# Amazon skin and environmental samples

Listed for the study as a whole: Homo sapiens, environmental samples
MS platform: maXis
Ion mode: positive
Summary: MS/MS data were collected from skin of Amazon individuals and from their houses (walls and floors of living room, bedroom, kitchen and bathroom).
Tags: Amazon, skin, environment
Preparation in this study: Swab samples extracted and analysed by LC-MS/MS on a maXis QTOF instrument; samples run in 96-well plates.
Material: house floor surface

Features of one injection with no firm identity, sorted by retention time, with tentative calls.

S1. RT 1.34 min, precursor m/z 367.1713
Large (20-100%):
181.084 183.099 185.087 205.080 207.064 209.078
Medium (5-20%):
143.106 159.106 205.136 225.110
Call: Formula: undetermined. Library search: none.

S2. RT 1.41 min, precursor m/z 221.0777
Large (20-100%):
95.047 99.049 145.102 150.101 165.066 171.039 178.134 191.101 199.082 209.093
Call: Ion formula probably C10H14NaO4+. This ion alone may not settle the call. Some main peaks are unassigned, so the spectrum may be mixed.

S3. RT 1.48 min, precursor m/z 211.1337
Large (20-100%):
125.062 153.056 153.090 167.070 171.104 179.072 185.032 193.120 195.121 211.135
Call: Ion formula C12H19O3+; adduct and structure open. Some main peaks are unassigned, so the spectrum may be mixed.

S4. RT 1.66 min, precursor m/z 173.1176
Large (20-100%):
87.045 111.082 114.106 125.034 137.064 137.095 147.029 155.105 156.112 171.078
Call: C9H17O3+; most likely C9H16O3 as [M+H]+. No structure assigned. Some main peaks are unassigned, so the spectrum may be mixed.

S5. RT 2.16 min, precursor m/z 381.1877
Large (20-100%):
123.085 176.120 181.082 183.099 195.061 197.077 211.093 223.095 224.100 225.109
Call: Formula: undetermined. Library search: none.

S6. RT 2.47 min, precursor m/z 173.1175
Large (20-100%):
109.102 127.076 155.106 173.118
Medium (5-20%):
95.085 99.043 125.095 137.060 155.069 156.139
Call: C9H17O3+; most likely C9H16O3 as [M+H]+. No structure assigned. (p = 0.80).
Assigned peaks: 95.085: C7H11+ (loss of C2H6O3); 109.102: C8H13+ (loss of CH2O2 + H2O); 125.095: C8H13O+ (loss of CH4O2); 127.076: C7H11O2+ (loss of C2H6O); 155.106: C9H15O2+ (loss of H2O); 173.118: precursor

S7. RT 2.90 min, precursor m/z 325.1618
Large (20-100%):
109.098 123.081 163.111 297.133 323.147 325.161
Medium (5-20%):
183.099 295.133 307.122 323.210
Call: Ion formula probably C15H26NaO6+. This spectrum alone may not be enough to confirm it.

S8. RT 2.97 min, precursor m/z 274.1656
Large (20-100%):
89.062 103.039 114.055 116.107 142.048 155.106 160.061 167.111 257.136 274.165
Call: Ion formula probably C13H24NO5+. This scan alone may not settle the call.

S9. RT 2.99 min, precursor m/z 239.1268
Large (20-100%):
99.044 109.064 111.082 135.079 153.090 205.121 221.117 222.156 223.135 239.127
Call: Ion formula probably C13H19O4+. This scan alone may not settle the call.

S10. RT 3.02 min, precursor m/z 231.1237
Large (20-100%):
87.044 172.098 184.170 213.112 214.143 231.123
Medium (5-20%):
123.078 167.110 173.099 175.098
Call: Ion formula probably C11H19O5+. This scan alone may not settle the call. Some main peaks are unassigned, so the spectrum may be mixed.

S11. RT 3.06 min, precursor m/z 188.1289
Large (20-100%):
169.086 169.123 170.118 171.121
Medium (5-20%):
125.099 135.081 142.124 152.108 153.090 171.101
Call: C9H18NO3+; most likely C9H17NO3 as [M+H]+. No structure assigned. (p = 0.87).
Ranked candidates for C9H17NO3 [M+H]+: 8-amino-7-oxononanoic acid, CC(N)C(=O)CCCCCC(=O)O: 0.20; 3-(2-amino-2-oxoethyl)-5-methylhexanoic acid, CC(C)CC(CC(N)=O)CC(=O)O: 0.11; 9-amino-9-oxononanoic acid, NC(=O)CCCCCCCC(=O)O: 0.08; none of these: 0.61
Assigned peaks: 135.081: C9H11O+ (loss of 2 H2O + NH3); 152.108: C9H14NO+ (loss of 2 H2O); 170.118: C9H16NO2+ (loss of H2O); 171.101: C9H15O3+ (loss of NH3)

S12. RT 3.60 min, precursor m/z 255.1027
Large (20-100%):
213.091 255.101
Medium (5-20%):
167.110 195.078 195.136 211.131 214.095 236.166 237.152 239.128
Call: Ion formula probably C16H15O3+. (p = 0.81).
Assigned peaks: 213.091: C14H13O2+ (loss of C2H2O); 255.101: precursor

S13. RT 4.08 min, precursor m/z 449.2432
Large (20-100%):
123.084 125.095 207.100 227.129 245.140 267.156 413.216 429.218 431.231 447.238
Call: Neutral losses: H2O to 431.231. Formula candidates: C19H37N4O6S+ (76% of fragment height). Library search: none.

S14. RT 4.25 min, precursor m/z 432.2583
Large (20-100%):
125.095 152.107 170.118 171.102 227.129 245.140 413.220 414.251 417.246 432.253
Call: Formula candidates: C21H38NO8+ (64% of fragment height). The first would be C21H37NO8 as [M+H]+. Assuming C21H38NO8+: fragment formulas: 414.251 C21H36NO7+, 245.140 C12H21O5+, 227.129 C12H19O4+, 171.102 C9H15O3+, 170.118 C9H16NO2+, 152.107 C9H14NO+, 125.095 C8H13O+. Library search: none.

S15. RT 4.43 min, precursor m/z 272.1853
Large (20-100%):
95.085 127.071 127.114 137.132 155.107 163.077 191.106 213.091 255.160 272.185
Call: Ion formula probably C14H26NO4+. Some main peaks are unassigned, so the spectrum may be mixed.

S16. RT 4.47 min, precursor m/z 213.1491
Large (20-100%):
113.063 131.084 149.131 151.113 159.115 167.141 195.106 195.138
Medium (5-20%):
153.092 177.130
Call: Ion formula C12H21O3+; adduct and structure open. Some main peaks are unassigned, so the spectrum may be mixed.

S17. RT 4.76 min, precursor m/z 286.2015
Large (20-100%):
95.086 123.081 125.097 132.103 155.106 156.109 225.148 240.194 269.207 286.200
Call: Ion formula C15H28NO4+; adduct and structure open.

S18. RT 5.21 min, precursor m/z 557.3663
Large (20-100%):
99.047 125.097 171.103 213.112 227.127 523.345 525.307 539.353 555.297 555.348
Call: Neutral losses: H2O to 539.353. Fragments with one fitting formula: 125.097 C8H13O+. Formula: undetermined. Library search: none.

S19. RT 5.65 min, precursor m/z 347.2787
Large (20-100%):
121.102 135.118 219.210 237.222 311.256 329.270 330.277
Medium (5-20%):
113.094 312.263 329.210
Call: Ion formula probably C19H39O5+. (p = 0.57).
Assigned peaks: 121.102: C9H13+; 135.118: C10H15+; 219.210: C16H27+; 237.222: C16H29O+; 329.270: C19H37O4+ (loss of H2O)

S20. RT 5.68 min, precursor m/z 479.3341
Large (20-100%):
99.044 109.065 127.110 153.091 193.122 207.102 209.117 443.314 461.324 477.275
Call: Neutral losses: H2O to 461.324, 2 H2O to 443.314. Fragments with one fitting formula: 109.065 C7H9O+. Formula: undetermined. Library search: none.

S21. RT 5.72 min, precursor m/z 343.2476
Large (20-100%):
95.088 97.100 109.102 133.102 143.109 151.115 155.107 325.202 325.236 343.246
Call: Ion formula probably C19H35O5+.

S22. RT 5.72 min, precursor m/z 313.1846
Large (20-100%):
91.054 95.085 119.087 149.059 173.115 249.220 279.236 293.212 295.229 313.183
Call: Fragments with one fitting formula: 95.085 C7H11+, 91.054 C7H7+. Formula: undetermined. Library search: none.

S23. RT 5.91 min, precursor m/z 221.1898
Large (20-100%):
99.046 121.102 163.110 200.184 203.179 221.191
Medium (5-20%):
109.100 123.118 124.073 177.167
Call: Ion formula C15H25O+; adduct and structure open. Some main peaks are unassigned, so the spectrum may be mixed.

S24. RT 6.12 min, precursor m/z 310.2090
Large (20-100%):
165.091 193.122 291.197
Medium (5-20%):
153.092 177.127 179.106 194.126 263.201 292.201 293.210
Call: Ion formula probably C18H29O4+. What was isolated is the M+1 isotope of that ion. (p = 0.73)

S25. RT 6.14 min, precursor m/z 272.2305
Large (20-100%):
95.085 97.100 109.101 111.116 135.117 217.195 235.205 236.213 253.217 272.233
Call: Ion formula probably C16H31O3+. What was isolated is the M+1 isotope of that ion. (p = 0.75)

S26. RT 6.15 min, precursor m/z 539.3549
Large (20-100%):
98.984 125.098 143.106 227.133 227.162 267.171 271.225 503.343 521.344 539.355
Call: Neutral losses: H2O to 521.344. Formula: undetermined. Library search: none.

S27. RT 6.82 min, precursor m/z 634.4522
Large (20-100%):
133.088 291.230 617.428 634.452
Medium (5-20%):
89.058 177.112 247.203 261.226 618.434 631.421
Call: Formula: undetermined. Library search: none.

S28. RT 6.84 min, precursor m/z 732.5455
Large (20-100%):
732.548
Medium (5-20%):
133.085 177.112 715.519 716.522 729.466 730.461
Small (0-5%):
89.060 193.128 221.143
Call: C36H78NO13+; most likely C36H74O13 as [M+NH4]+. No structure assigned.

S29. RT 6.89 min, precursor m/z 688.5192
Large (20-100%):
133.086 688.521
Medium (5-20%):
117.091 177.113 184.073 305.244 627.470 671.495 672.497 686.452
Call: Neutral losses: NH3 to 671.495. Formula: undetermined. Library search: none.

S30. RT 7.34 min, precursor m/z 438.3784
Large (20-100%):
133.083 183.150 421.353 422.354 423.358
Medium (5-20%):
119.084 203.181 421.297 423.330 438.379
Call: Ion formula C23H52NO6+; adduct and structure open. This scan alone may not settle the call. Some main peaks are unassigned, so the spectrum may be mixed.

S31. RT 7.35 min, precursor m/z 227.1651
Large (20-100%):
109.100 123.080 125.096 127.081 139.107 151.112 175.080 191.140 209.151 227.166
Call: Fragments with one fitting formula: 109.100 C8H13+. Formula: undetermined. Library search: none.

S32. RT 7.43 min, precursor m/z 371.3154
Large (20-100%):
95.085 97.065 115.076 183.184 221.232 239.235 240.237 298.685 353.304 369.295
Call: Ion formula C22H43O4+; adduct and structure open. Some main peaks are unassigned, so the spectrum may be mixed.

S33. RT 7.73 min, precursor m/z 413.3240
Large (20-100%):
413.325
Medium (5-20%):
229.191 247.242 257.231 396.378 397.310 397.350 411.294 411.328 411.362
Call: Ion formula probably C22H46NaO5+. This ion alone may not settle the call.

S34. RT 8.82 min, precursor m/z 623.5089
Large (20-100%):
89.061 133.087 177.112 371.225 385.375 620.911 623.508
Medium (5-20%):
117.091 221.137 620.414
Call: Tentatively CCCCCCCCCCCCCCCCCCOCCOCCOCCOCCOCCOCCOCCOCCO or a related isomer (C34H70O9, [M+H]+).
